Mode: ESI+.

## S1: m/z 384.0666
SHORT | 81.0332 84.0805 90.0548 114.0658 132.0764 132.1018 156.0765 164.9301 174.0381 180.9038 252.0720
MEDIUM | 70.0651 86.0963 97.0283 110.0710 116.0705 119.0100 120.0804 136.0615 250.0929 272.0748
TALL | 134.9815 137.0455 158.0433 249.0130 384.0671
Tentatively COP(=O)(O)OCC1OC(n2cnc3c(N)ncnc32)C(O)C1O (C11H16N5O7P, [M+Na]+). Likely class: Purine nucleotides. tR 0.4 min.
Chance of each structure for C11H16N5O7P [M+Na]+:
COP(=O)(O)OCC1OC(n2cnc3c(N)ncnc32)C(O)C1O (57%)
other (43%)
Fragment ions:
70.0651: C4H8N+
81.0332: C5H5O+
84.0805: C5H10N+
86.0963: C5H12N+
97.0283: C5H5O2+
110.0710: C5H8N3+
116.0705: C5H10NO2+
119.0100: C5H4NaO2+
120.0804: C8H10N+
132.0764: C4H10N3O2+
132.1018: C6H14NO2+
134.9815: CH5NaO4P+
136.0615: C5H6N5+
137.0455: C5H5N4O+
156.0765: C6H10N3O2+
158.0433: C5H5N5Na+
174.0381: C5H5N5NaO+
250.0929: C10H12N5O3+
384.0671: C11H16N5NaO7P+ precursor

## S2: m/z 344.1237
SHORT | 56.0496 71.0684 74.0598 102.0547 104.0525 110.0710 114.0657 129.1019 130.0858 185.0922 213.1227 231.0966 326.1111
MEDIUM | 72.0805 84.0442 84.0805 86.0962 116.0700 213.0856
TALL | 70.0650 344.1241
C12H23N3NaO5S+; most likely C12H23N3O5S as [M+Na]+. No structure assigned. Likely class: Carboxylic acids and derivatives. Another ion of the same compound would help confirm this. tR 1.4 min.
Fragment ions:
56.0496: C3H6N+
70.0650: C4H8N+
72.0805: C4H10N+
74.0598: C3H8NO+
84.0442: C4H6NO+
84.0805: C5H10N+
86.0962: C5H12N+
110.0710: C5H8N3+
116.0700: C5H10NO2+
129.1019: C6H13N2O+
185.0922: C8H13N2O3+
213.0856: C9H13N2O4+
231.0966: C9H15N2O5+
344.1241: C12H23N3NaO5S+ precursor

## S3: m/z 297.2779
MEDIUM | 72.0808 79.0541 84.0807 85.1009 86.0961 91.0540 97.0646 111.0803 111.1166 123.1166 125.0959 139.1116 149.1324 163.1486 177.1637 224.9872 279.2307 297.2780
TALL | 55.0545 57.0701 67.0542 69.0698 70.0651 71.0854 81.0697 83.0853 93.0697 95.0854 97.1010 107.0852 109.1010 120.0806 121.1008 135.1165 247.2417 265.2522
Neutral losses: CH4O to 265.2522. By mass alone: 139.1116 C9H15O+, 125.0959 C8H13O+, 123.1166 C9H15+, 111.1166 C8H15+, 111.0803 C7H11O+, 109.1010 C8H13+, 97.1010 C7H13+, 97.0646 C6H9O+, 95.0854 C7H11+, 93.0697 C7H9+, 91.0540 C7H7+, 86.0961 C5H12N+, 85.1009 C6H13+, 84.0807 C5H10N+, 83.0853 C6H11+, 81.0697 C6H9+, 79.0541 C6H7+, 72.0808 C4H10N+, 71.0854 C5H11+, 70.0651 C4H8N+, 69.0698 C5H9+, 67.0542 C5H7+, 57.0701 C4H9+, 55.0545 C4H7+. tR 1.9 min.

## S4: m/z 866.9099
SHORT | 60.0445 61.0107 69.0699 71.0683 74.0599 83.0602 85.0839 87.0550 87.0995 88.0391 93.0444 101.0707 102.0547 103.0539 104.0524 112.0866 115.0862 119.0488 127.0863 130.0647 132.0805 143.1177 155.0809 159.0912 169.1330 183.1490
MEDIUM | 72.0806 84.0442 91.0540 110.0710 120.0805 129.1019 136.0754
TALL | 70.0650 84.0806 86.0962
By mass alone: 159.0912 C10H11N2+, 136.0754 C8H10NO+, 129.1019 C6H13N2O+, 120.0805 C8H10N+, 110.0710 C5H8N3+, 102.0547 C4H8NO2+, 91.0540 C7H7+, 86.0962 C5H12N+, 84.0806 C5H10N+, 84.0442 C4H6NO+, 72.0806 C4H10N+, 70.0650 C4H8N+, 60.0445 C2H6NO+. tR 2.5 min.

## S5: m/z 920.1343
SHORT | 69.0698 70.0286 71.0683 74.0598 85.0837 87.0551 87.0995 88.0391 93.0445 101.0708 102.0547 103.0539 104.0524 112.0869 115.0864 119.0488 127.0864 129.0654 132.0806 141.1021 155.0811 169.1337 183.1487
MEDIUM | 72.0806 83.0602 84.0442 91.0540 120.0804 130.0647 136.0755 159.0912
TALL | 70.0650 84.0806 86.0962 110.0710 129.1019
By mass alone: 159.0912 C10H11N2+, 141.1021 C7H13N2O+, 136.0755 C8H10NO+, 130.0647 C9H8N+, 129.1019 C6H13N2O+, 120.0804 C8H10N+, 110.0710 C5H8N3+, 102.0547 C4H8NO2+, 101.0708 C4H9N2O+, 91.0540 C7H7+, 87.0551 C3H7N2O+, 86.0962 C5H12N+, 84.0806 C5H10N+, 84.0442 C4H6NO+, 83.0602 C4H7N2+, 74.0598 C3H8NO+, 72.0806 C4H10N+, 70.0650 C4H8N+. tR 2.5 min.

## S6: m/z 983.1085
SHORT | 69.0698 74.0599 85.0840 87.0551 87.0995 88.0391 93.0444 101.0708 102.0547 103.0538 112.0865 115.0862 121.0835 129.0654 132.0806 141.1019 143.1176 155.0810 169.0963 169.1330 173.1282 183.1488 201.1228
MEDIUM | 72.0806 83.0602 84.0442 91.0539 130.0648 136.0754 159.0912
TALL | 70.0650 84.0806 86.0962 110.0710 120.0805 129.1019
By mass alone: 159.0912 C10H11N2+, 141.1019 C7H13N2O+, 136.0754 C8H10NO+, 130.0648 C9H8N+, 129.1019 C6H13N2O+, 120.0805 C8H10N+, 110.0710 C5H8N3+, 103.0538 C8H7+, 102.0547 C4H8NO2+, 101.0708 C4H9N2O+, 93.0444 C5H5N2+, 91.0539 C7H7+, 88.0391 C3H6NO2+, 87.0551 C3H7N2O+, 86.0962 C5H12N+, 84.0806 C5H10N+, 84.0442 C4H6NO+, 83.0602 C4H7N2+, 74.0599 C3H8NO+, 72.0806 C4H10N+, 70.0650 C4H8N+, 69.0698 C5H9+. tR 2.5 min.

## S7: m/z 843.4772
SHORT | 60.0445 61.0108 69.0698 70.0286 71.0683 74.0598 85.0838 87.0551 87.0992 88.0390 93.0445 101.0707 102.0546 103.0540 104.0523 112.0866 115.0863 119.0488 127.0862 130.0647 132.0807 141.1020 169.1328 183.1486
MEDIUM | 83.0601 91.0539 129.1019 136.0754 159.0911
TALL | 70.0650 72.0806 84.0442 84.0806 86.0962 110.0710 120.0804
By mass alone: 159.0911 C10H11N2+, 136.0754 C8H10NO+, 130.0647 C9H8N+, 129.1019 C6H13N2O+, 120.0804 C8H10N+, 110.0710 C5H8N3+, 103.0540 C8H7+, 102.0546 C4H8NO2+, 101.0707 C4H9N2O+, 91.0539 C7H7+, 86.0962 C5H12N+, 84.0806 C5H10N+, 84.0442 C4H6NO+, 83.0601 C4H7N2+, 74.0598 C3H8NO+, 72.0806 C4H10N+, 70.0650 C4H8N+, 69.0698 C5H9+. tR 2.5 min.

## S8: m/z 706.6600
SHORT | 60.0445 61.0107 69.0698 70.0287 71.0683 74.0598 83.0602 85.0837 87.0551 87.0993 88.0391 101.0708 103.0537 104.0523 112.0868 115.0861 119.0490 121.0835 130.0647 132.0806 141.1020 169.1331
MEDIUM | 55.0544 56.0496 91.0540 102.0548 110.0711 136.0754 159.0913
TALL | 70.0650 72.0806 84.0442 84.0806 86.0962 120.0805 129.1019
By mass alone: 159.0913 C10H11N2+, 136.0754 C8H10NO+, 132.0806 C9H10N+, 130.0647 C9H8N+, 129.1019 C6H13N2O+, 120.0805 C8H10N+, 110.0711 C5H8N3+, 103.0537 C8H7+, 102.0548 C4H8NO2+, 91.0540 C7H7+, 88.0391 C3H6NO2+, 87.0551 C3H7N2O+, 86.0962 C5H12N+, 84.0806 C5H10N+, 84.0442 C4H6NO+, 83.0602 C4H7N2+, 74.0598 C3H8NO+, 72.0806 C4H10N+, 70.0650 C4H8N+, 69.0698 C5H9+, 60.0445 C2H6NO+, 56.0496 C3H6N+, 55.0544 C4H7+. tR 2.5 min.

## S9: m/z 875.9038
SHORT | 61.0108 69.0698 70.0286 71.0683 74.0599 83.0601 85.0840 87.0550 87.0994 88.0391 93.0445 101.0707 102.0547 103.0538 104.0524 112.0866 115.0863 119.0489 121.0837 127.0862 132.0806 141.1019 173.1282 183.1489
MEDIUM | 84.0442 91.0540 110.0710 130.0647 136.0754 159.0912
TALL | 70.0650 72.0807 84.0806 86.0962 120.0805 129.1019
By mass alone: 159.0912 C10H11N2+, 136.0754 C8H10NO+, 132.0806 C9H10N+, 130.0647 C9H8N+, 129.1019 C6H13N2O+, 120.0805 C8H10N+, 110.0710 C5H8N3+, 103.0538 C8H7+, 102.0547 C4H8NO2+, 101.0707 C4H9N2O+, 91.0540 C7H7+, 87.0550 C3H7N2O+, 86.0962 C5H12N+, 84.0806 C5H10N+, 84.0442 C4H6NO+, 83.0601 C4H7N2+, 74.0599 C3H8NO+, 72.0807 C4H10N+, 70.0650 C4H8N+. tR 2.6 min.

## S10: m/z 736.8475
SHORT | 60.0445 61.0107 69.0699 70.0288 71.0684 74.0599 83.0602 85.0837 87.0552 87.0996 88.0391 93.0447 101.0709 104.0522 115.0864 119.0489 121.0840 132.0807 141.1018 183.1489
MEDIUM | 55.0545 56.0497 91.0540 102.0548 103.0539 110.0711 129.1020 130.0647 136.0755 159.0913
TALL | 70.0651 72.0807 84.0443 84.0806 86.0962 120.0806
By mass alone: 159.0913 C10H11N2+, 136.0755 C8H10NO+, 132.0807 C9H10N+, 130.0647 C9H8N+, 129.1020 C6H13N2O+, 120.0806 C8H10N+, 110.0711 C5H8N3+, 103.0539 C8H7+, 102.0548 C4H8NO2+, 101.0709 C4H9N2O+, 91.0540 C7H7+, 87.0552 C3H7N2O+, 86.0962 C5H12N+, 84.0806 C5H10N+, 84.0443 C4H6NO+, 83.0602 C4H7N2+, 74.0599 C3H8NO+, 72.0807 C4H10N+, 70.0651 C4H8N+, 69.0699 C5H9+, 60.0445 C2H6NO+, 56.0497 C3H6N+, 55.0545 C4H7+. tR 2.6 min.

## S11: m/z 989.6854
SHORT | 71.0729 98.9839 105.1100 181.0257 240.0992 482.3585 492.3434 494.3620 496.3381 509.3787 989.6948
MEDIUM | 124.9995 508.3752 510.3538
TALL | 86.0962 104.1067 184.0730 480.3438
By mass alone: 104.1067 C5H14NO+, 86.0962 C5H12N+. tR 3.0 min.

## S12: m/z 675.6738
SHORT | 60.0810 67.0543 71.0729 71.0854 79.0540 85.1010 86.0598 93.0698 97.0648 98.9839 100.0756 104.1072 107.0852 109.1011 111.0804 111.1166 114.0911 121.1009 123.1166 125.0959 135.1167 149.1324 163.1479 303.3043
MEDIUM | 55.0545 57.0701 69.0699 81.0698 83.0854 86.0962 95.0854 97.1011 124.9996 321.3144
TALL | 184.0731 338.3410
The ion at 338.3410 would be the monomer if this is a proton-bound dimer. By mass alone: 135.1167 C10H15+, 109.1011 C8H13+, 107.0852 C8H11+, 97.1011 C7H13+, 95.0854 C7H11+, 93.0698 C7H9+, 86.0962 C5H12N+, 83.0854 C6H11+, 81.0698 C6H9+, 71.0854 C5H11+, 69.0699 C5H9+, 67.0543 C5H7+, 60.0810 C3H10N+, 57.0701 C4H9+, 55.0545 C4H7+. tR 3.5 min.

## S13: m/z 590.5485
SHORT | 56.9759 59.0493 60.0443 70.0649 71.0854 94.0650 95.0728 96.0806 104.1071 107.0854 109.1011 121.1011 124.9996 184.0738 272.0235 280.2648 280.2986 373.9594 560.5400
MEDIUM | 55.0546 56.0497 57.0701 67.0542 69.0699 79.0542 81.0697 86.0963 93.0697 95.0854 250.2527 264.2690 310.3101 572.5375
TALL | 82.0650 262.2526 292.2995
C38H72NO3+; most likely C38H71NO3 as [M+H]+. No structure assigned. tR 4.1 min.
Fragment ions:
55.0546: C4H7+
56.0497: C3H6N+
57.0701: C4H9+
59.0493: C3H7O+
67.0542: C5H7+
69.0699: C5H9+
79.0542: C6H7+
81.0697: C6H9+
82.0650: C5H8N+
86.0963: C5H12N+
93.0697: C7H9+
94.0650: C6H8N+
95.0854: C7H11+
96.0806: C6H10N+
104.1071: C5H14NO+
121.1011: C9H13+
250.2527: C17H32N+
262.2526: C18H32N+
264.2690: C18H34N+
280.2986: C19H38N+
292.2995: C20H38N+
310.3101: C20H40NO+
560.5400: C37H70NO2+
572.5375: C38H70NO2+

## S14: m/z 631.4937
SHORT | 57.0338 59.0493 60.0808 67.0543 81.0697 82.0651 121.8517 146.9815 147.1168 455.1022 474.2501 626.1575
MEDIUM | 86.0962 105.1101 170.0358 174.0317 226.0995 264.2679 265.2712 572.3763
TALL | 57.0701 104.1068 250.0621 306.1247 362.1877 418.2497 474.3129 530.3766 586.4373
Neutral losses: C2H7N to 586.4373. By mass alone: 104.1068 C5H14NO+, 86.0962 C5H12N+, 59.0493 C3H7O+, 57.0701 C4H9+. tR 4.4 min.

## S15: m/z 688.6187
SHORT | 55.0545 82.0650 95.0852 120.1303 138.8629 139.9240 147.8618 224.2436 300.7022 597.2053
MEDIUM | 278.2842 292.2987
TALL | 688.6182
Probably Cer 42:1;O3, C42H83NO4, as [M+Na]+. Another ion of the same compound would help confirm this. tR 5.3 min.
Fragment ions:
55.0545: C4H7+
82.0650: C5H8N+
95.0852: C7H11+
278.2842: C19H36N+
292.2987: C20H38N+
688.6182: C42H83NNaO4+ precursor

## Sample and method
Source: Mus musculus
MS platform: Q Exactive
Health: uninfected
Stomach position: middle
Method: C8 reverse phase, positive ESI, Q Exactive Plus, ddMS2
Time: 12 days
Material: stomach tissue
Title: Mice GIMap Stomach Positive
MassIVE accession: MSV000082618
